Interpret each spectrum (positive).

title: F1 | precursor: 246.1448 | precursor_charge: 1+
70.065[11.5] C4H8N+
72.081[5.0] C4H10N+
86.096[100.0] C5H12N+
87.055[24.6] C3H7N2O+
98.060[5.3] C5H8NO+
115.050[13.8] C4H7N2O2+
120.081[7.0] C8H10N+
121.084[5.1]
132.102[62.2] C6H14NO2+
143.118[10.1] C7H15N2O+
146.060[6.2] C9H8NO+
152.071[7.7] C8H10NO2+ (C2H10N2O2 lost)
188.071[8.5]
189.124[14.2] C8H17N2O3+ (C2H3NO lost)
212.091[4.1]
END
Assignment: [M+H]+ of C10H19N3O4; a weak lead is Gly-Gly-Leu, CC(C)CC(NC(=O)CNC(=O)CN)C(=O)O or something close to it. Class: Carboxylic acids and derivatives. RT = 162 s.
Structure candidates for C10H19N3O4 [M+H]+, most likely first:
- 61% Gly-Gly-Leu, CC(C)CC(NC(=O)CNC(=O)CN)C(=O)O
- 4% Gly-Gly-Ile, CCC(C)C(NC(=O)CNC(=O)CN)C(=O)O
- 35% none of these

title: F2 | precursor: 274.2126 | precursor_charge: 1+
84.081[100.0] C5H10N+
86.096[23.1] C5H12N+
129.102[16.1] C6H13N2O+
157.134[5.2] C8H17N2O+
185.129[6.3] C9H17N2O2+ (C4H11NO lost)
257.186[7.4] C13H25N2O3+ (NH3 lost)
274.212[24.4] C13H28N3O3+ precursor
END
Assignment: [M+H]+ of C13H27N3O3; a weak lead is 6-amino-2-[[(2S)-2-aminoheptanoyl]amino]hexanoic acid, CCCCCC(N)C(=O)NC(CCCCN)C(=O)O or something close to it. Class: Carboxylic acids and derivatives. RT = 169 s

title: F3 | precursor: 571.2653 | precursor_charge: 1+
70.065[6.4] C4H8N+
72.081[10.3] C4H10N+
83.060[9.4] C4H7N2+
84.044[7.4] C4H6NO+
84.081[4.6] C5H10N+
86.096[4.7] C5H12N+
93.045[4.5] C5H5N2+
110.071[100.0] C5H8N3+
155.092[21.1] C6H11N4O+
168.077[8.1] C7H10N3O2+
221.102[4.2] C9H17O6+
249.097[6.1]
266.125[16.1] C11H16N5O3+
422.214[9.4]
571.264[33.2] C23H39N8O7S+ precursor
END
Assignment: [M+H]+ of C23H38N8O7S; a weak lead is CSCCC(NC(=O)C(NC(=O)CNC(=O)C(CCC(N)=O)NC(=O)C(N)Cc1cnc[nH]1)C(C)C)C(=O)O or something close to it. Class: Polypeptides. RT = 171 s.
Structure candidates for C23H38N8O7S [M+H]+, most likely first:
- 62% CSCCC(NC(=O)C(NC(=O)CNC(=O)C(CCC(N)=O)NC(=O)C(N)Cc1cnc[nH]1)C(C)C)C(=O)O
- 38% none of these

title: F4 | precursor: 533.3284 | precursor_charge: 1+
55.055[9.0] C4H7+
60.044[14.3] C2H6NO+
70.065[10.6] C4H8N+
72.081[62.1] C4H10N+
84.081[58.7] C5H10N+
86.096[42.0] C5H12N+
87.056[9.0] C3H7N2O+
129.102[31.6] C6H13N2O+
130.086[17.6] C6H12NO2+
147.113[19.8] C6H15N2O2+
159.092[20.0] C10H11N2+
160.095[5.5]
173.129[57.9] C8H17N2O2+
201.124[21.5] C9H17N2O3+
216.134[6.8] C9H18N3O3+
234.145[29.1] C9H20N3O4+
333.214[8.3]
533.332[100.0] C23H45N6O8+ precursor
END
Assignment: Likely formula C23H44N6O8 ([M+H]+, ion C23H45N6O8+). Class: Polypeptides. A better scan would help confirm this. RT = 174 s

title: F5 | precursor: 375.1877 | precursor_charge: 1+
70.029[20.7] C3H4NO+
70.065[16.9] C4H8N+
84.044[87.8] C4H6NO+
84.081[17.1] C5H10N+
86.096[100.0] C5H12N+
87.055[52.6] C3H7N2O+
98.024[16.0] C4H4NO2+
102.055[62.4] C4H8NO2+
132.102[31.0] C6H14NO2+
136.040[21.2] C7H6NO2+
157.061[21.9] C6H9N2O3+
181.061[25.5] C8H9N2O3+
185.056[17.2] C7H9N2O4+
199.072[22.0] C8H11N2O4+
216.098[57.0] C8H14N3O4+
226.082[34.5] C9H12N3O4+
244.093[74.1] C9H14N3O5+
357.177[19.8] C15H25N4O6+ (H2O lost)
END
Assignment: [M+H]+ of C15H26N4O7; a weak lead is Asn-Glu-Ile, CCC(C)C(NC(=O)C(CCC(=O)O)NC(=O)C(N)CC(N)=O)C(=O)O or something close to it. Class: Polypeptides. RT = 176 s.
Structure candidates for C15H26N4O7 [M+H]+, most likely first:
- 34% Asn-Glu-Ile, CCC(C)C(NC(=O)C(CCC(=O)O)NC(=O)C(N)CC(N)=O)C(=O)O
- 3% Asn-Glu-Leu, CC(C)CC(NC(=O)C(CCC(=O)O)NC(=O)C(N)CC(N)=O)C(=O)O
- 63% none of these

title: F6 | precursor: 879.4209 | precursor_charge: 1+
70.065[100.0] C4H8N+
72.081[9.0] C4H10N+
83.061[6.9] C4H7N2+
110.071[81.1] C5H8N3+
136.087[5.7] C7H10N3+
162.103[7.7] C9H12N3+
164.118[15.4] C9H14N3+
199.108[16.7] C9H15N2O3+
217.119[9.2] C10H13N6+
221.104[13.0] C10H13N4O2+
227.102[21.4] C10H15N2O4+
235.120[10.3] C11H15N4O2+
249.098[8.2] C11H13N4O3+
267.109[6.2] C11H15N4O4+
356.147[8.1] C16H18N7O3+
663.307[12.4]
709.314[5.5]
879.422[21.9] C38H59N10O14+ precursor
END
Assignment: Likely formula C38H58N10O14 ([M+H]+, ion C38H59N10O14+). Class: Polypeptides. RT = 177 s.
Structure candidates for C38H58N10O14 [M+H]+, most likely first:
- 22% CC(NC(=O)C(N)C(C)C)C(=O)N1CCCC1C(=O)NC(CCC(=O)O)C(=O)NC(CCC(=O)O)C(=O)NC(Cc1cnc[nH]1)C(=O)N1CCCC1C(=O)NC(C(=O)O)C(C)O
- 78% none of these

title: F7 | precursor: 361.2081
56.050[12.0] C3H6N+
70.065[40.1] C4H8N+
72.081[23.9] C4H10N+
74.060[57.4] C3H8NO+
83.060[33.0] C4H7N2+
84.044[47.5] C4H6NO+
84.081[34.6] C5H10N+
86.096[100.0] C5H12N+
119.081[15.0] C4H11N2O2+
129.102[11.5] C6H13N2O+
132.102[36.4] C6H14NO2+
140.071[33.6] C7H10NO2+
184.108[18.9] C8H14N3O2+
185.092[11.0] C8H13N2O3+
185.165[12.2] C10H21N2O+
212.103[11.0] C9H14N3O3+
230.114[25.4] C9H16N3O4+
343.197[33.2] C15H27N4O5+ (H2O lost)
END
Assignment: [M+H]+ of C15H28N4O6; a weak lead is Gln-Thr-Leu, CC(C)CC(NC(=O)C(NC(=O)C(N)CCC(N)=O)C(C)O)C(=O)O or something close to it. RT = 180 s.
Structure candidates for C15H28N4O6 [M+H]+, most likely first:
- 30% Gln-Thr-Leu, CC(C)CC(NC(=O)C(NC(=O)C(N)CCC(N)=O)C(C)O)C(=O)O
- 11% Gln-Thr-Ile, CCC(C)C(NC(=O)C(NC(=O)C(N)CCC(N)=O)C(C)O)C(=O)O
- 59% none of these

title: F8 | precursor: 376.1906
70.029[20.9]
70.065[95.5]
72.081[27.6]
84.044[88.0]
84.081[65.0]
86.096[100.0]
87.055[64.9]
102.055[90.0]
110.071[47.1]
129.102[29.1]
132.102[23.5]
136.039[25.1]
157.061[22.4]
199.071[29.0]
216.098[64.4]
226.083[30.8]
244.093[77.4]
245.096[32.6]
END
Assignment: Likely formula C15H26N4O7 ([M+H]+, ion C15H27N4O7+). The selected precursor is its M+1 isotope peak. RT = 180 s

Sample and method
Organism: Mus musculus
MS platform: Q Exactive
Material: cecum
Extract: 70% methanol
Dataset: BAAT knockout mouse metabolome
Repository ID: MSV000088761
